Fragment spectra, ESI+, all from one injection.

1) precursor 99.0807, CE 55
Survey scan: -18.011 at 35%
VS (> 50 %): m/z 81.0704 [C6H9+ loss of H2O]
S (15–50 %): m/z 55.0551 [C4H7+ loss of C2H4O], 79.0548, 99.0808 [C6H11O+ precursor]
M (4–15 %): m/z 53.0395 [C4H5+ loss of C2H6O], 57.0344 [C3H5O+ loss of C3H6], 58.0296, 58.0659, 82.0738
-> C6H11O+; most likely C6H10O as [M+H]+. No structure assigned. It comes off at 863 s.
Possible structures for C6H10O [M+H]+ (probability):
- Cyclohexanone, O=C1CCCCC1: 0.25
- 3-methylcyclopentanone, CC1CCC(=O)C1: 0.08
- 4-hexen-3-one, CC=CC(=O)CC: 0.07
- none of these: 0.60

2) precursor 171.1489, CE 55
VS (> 50 %): m/z 72.0451 [C3H6NO+ loss of C6H13N]
S (15–50 %): m/z 55.0551 [C4H7+], 83.0861 [C6H11+ loss of C3H8N2O], 89.0714 [C3H9N2O+ loss of C6H10]
M (4–15 %): m/z 171.1492 [C9H19N2O+ precursor]
-> C9H19N2O+; most likely C9H18N2O as [M+H]+. No structure assigned. It comes off at 878 s.
Possible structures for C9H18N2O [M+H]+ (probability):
- 3-Cyclohexyl-1,1-dimethylurea, CN(C)C(=O)NC1CCCCC1: 0.28
- none of these: 0.72

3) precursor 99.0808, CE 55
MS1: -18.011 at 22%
VS (> 50 %): m/z 81.0704 [C6H9+ loss of H2O]
S (15–50 %): m/z 55.0551 [C4H7+ loss of C2H4O], 79.0548, 99.0808 [C6H11O+ precursor]
M (4–15 %): m/z 57.0343 [C3H5O+ loss of C3H6], 58.0295, 82.0737
-> C6H11O+; most likely C6H10O as [M+H]+. No structure assigned. It comes off at 873 s.
Possible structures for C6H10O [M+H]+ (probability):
- Cyclohexanone, O=C1CCCCC1: 0.25
- 3-methylcyclopentanone, CC1CCC(=O)C1: 0.08
- 4-hexen-3-one, CC=CC(=O)CC: 0.07
- none of these: 0.60

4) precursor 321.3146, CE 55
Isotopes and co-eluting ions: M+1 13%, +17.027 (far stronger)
VS (> 50 %): m/z 55.0551 [C4H7+], 67.0550 [C5H7+], 69.0706 [C5H9+], 81.0704 [C6H9+], 83.0861 [C6H11+], 95.0859 [C7H11+]
S (15–50 %): m/z 57.0707 [C4H9+], 71.0862 [C5H11+], 93.0704 [C7H9+], 97.1015 [C7H13+], 109.1014 [C8H13+]
M (4–15 %): m/z 72.0816, 79.0548 [C6H7+], 107.0858 [C8H11+], 121.1010 [C9H13+], 135.1170 [C10H15+], 283.0291
-> C22H41O+; most likely C22H42O2 as [M+H-H2O]+. No structure assigned. Class: Fatty Acyls. It comes off at 867 s.

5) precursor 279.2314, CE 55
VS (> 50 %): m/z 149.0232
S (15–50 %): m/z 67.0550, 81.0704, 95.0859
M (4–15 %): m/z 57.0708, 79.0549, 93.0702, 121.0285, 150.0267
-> Composition C18H31O2+; not identified further. The spectrum may be mixed. It comes off at 876 s.

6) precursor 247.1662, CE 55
VS (> 50 %): m/z 124.0870 [C6H10N3+]
M (4–15 %): m/z 83.0608 [C4H7N2+], 107.0609 [C6H7N2+], 148.0867 [C8H10N3+ loss of C4H9N3]
-> Best ion formula, uncertain: C12H19N6+. It comes off at 869 s.

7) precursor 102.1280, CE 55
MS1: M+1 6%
VS (> 50 %): m/z 102.1280 [C6H16N+ precursor]
S (15–50 %): m/z 74.0971 [C4H12N+ loss of C2H4]
M (4–15 %): m/z 58.0659 [C3H8N+ loss of C3H8], 59.0612, 60.0816 [C3H10N+ loss of C3H6]
W (≤ 4 %): m/z 72.0814 [C4H10N+ loss of C2H6], 73.0654, 74.0607
-> Likely Triethylamine, CCN(CC)CC (C6H15N, [M+H]+). Class: Organonitrogen compounds. It comes off at 874 s.
Possible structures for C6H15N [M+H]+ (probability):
- Triethylamine, CCN(CC)CC: 0.80
- none of these: 0.20

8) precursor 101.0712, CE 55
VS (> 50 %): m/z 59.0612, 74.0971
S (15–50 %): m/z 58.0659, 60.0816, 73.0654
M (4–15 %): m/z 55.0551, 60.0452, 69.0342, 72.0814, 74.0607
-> Precursor loses C2H2O to 59.0612, HNCO to 58.0659. It comes off at 873 s.

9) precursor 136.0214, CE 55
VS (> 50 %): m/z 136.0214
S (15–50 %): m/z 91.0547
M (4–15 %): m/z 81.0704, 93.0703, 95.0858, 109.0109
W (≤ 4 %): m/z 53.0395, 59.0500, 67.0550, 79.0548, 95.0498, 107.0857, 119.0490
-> Best ion formula, uncertain: C7H6NS+. It comes off at 867 s.

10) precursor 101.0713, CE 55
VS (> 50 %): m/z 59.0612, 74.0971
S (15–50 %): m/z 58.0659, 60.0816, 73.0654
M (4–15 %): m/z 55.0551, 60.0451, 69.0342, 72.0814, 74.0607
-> Precursor loses C2H2O to 59.0612, HNCO to 58.0659. It comes off at 862 s.

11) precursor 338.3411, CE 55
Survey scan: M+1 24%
VS (> 50 %): m/z 55.0551 [C4H7+], 57.0707 [C4H9+], 69.0706 [C5H9+], 83.0861 [C6H11+]
S (15–50 %): m/z 67.0550 [C5H7+], 71.0862 [C5H11+], 81.0703 [C6H9+], 93.0702 [C7H9+], 95.0860 [C7H11+], 97.1015 [C7H13+]
M (4–15 %): m/z 72.0814 [C4H10N+], 79.0547 [C6H7+], 85.1018 [C6H13+], 86.0604 [C4H8NO+], 97.0651 [C6H9O+], 100.0761 [C5H10NO+], 107.0857 [C8H11+], 109.1014 [C8H13+], 111.0805 [C7H11O+], 114.0915 [C6H12NO+], 121.1011 [C9H13+], 135.1167 [C10H15+]
-> A weak lead: FA 22:1 amide, C22H43NO, [M+H]+. It comes off at 865 s.

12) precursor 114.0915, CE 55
VS (> 50 %): m/z 114.0915 [C6H12NO+ precursor]
M (4–15 %): m/z 55.0551 [C4H7+ loss of C2H5NO], 69.0705 [C5H9+ loss of CH3NO], 79.0548 [C6H7+ loss of H2O + NH3], 96.0811 [C6H10N+ loss of H2O]
W (≤ 4 %): m/z 55.0187 [C3H3O+ loss of C3H9N], 59.0500 [C3H7O+ loss of C3H5N], 67.0550 [C5H7+ loss of CH5NO], 68.0503 [C4H6N+ loss of C2H6O], 69.0455, 71.0862 [C5H11+ loss of HNCO], 72.0815 [C4H10N+ loss of C2H2O], 73.0656 [C4H9O+ loss of C2H3N], 74.0609 [C3H8NO+ loss of C3H4], 86.0970 [C5H12N+ loss of CO], 87.0445, 91.0578, 95.0860, 96.0448, 97.0653 [C6H9O+ loss of NH3]
-> Likely Caprolactam, OC1=NCCCCC1 (C6H11NO, [M+H]+). It comes off at 872 s.
Possible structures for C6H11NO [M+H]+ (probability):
- Caprolactam, OC1=NCCCCC1: 0.70
- Cyclohexanone oxime, ON=C1CCCCC1: 0.07
- none of these: 0.23

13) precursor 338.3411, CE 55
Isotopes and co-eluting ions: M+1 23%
VS (> 50 %): m/z 55.0551 [C4H7+], 57.0707 [C4H9+], 69.0706 [C5H9+], 83.0860 [C6H11+]
S (15–50 %): m/z 67.0550 [C5H7+], 71.0863 [C5H11+], 79.0548 [C6H7+], 81.0704 [C6H9+], 93.0703 [C7H9+], 95.0860 [C7H11+], 97.1015 [C7H13+], 107.0856 [C8H11+]
M (4–15 %): m/z 55.0187 [C3H3O+], 85.1017 [C6H13+], 86.0605 [C4H8NO+], 97.0651 [C6H9O+], 100.0760 [C5H10NO+], 109.1013 [C8H13+], 111.0806 [C7H11O+], 111.1170 [C8H15+], 114.0914 [C6H12NO+], 121.1012 [C9H13+], 135.1168 [C10H15+]
-> A weak lead: FA 22:1 amide, C22H43NO, [M+H]+. It comes off at 874 s.

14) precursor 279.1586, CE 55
VS (> 50 %): m/z 149.0232 [C8H5O3+]
S (15–50 %): m/z 67.0550 [C5H7+], 81.0704 [C6H9+], 95.0859 [C7H11+]
M (4–15 %): m/z 55.0551 [C4H7+], 57.0707 [C4H9+], 79.0549 [C6H7+], 93.0701 [C7H9+], 121.0285 [C7H5O2+], 150.0264
-> [M+H]+ of C16H22O4; a weak lead is Dibutyl phthalate, CCCCOC(=O)c1ccccc1C(=O)OCCCC or something close to it. Class: Benzene and substituted derivatives. It comes off at 875 s.
Possible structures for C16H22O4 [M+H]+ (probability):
- Dibutyl phthalate, CCCCOC(=O)c1ccccc1C(=O)OCCCC: 0.65
- Diisobutyl phthalate, CC(C)COC(=O)c1ccccc1C(=O)OCC(C)C: 0.08
- none of these: 0.27

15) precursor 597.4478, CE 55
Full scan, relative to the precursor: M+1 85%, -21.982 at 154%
VS (> 50 %): m/z 57.0708 [C4H9+], 105.0700 [C8H9+], 107.0858 [C8H11+], 109.1017 [C8H13+], 134.9867, 257.1526 [C15H22NaO2+], 385.9526
-> Best ion formula, uncertain: C36H62NaO5+. This ion alone may not settle the call. It comes off at 866 s.

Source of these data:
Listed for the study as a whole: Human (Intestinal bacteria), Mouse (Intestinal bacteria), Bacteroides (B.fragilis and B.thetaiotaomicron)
Acquired on: Thermo Q-Exactive HF
Study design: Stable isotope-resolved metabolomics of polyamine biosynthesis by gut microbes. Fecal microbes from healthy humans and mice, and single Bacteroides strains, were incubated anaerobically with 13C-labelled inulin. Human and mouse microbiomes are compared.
Time: 24 h
Material: culture medium supernatant
Method: Fmoc-derivatization-LC-HRMS
Treatment: 13C-labelled inulin tracer
Study: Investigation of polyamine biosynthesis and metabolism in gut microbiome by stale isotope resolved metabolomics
